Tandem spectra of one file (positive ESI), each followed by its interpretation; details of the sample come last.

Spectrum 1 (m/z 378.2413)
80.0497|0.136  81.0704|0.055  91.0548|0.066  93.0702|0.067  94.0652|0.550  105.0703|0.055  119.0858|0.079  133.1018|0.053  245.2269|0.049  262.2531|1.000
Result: Ion formula C18H37NO5P+; adduct and structure open. Much of the strong signal is not assigned to this ion. RT = 5.5 min

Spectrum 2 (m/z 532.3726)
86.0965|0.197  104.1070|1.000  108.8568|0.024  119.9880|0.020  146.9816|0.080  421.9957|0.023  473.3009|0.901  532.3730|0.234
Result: Likely the lipid LPC O-18:0 (C26H56NO6P, [M+Na]+). RT = 5.8 min.
Peak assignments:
- 86.0965 C5H12N+
- 104.1070 C5H14NO+
- 146.9816 C2H5NaO4P+
- 473.3009 C23H47NaO6P+ (C3H9N lost)
- 532.3730 C26H56NNaO6P+ precursor

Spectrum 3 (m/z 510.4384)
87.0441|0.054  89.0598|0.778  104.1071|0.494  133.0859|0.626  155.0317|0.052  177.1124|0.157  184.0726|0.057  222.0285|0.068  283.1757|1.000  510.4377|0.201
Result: Tentative composition C27H60NO7+. This scan alone may not settle the call. RT = 6.5 min.
Peak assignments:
- 87.0441 C4H7O2+
- 283.1757 C12H27O7+
- 510.4377 C27H60NO7+ precursor

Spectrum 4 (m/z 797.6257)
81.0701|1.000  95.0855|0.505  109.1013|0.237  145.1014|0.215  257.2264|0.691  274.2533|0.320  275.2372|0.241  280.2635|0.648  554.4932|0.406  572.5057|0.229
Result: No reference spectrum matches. No confident formula. Fragments with one fitting formula: 145.1014 C11H13+, 109.1013 C8H13+, 95.0855 C7H11+, 81.0701 C6H9+. RT = 6.2 min

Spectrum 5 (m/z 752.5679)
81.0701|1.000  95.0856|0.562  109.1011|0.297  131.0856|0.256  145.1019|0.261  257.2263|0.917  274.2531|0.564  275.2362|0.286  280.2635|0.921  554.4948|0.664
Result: Likely the lipid HexCer 37:4;O3 (C43H77NO9, [M+H]+). RT = 6.2 min.
Peak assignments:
- 81.0701 C6H9+
- 95.0856 C7H11+
- 109.1011 C8H13+
- 131.0856 C10H11+
- 145.1019 C11H13+
- 257.2263 C19H29+
- 274.2531 C19H32N+
- 275.2362 C19H31O+
- 280.2635 C18H34NO+
- 554.4948 C37H64NO2+

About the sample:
Acquired on: Q Exactive
Study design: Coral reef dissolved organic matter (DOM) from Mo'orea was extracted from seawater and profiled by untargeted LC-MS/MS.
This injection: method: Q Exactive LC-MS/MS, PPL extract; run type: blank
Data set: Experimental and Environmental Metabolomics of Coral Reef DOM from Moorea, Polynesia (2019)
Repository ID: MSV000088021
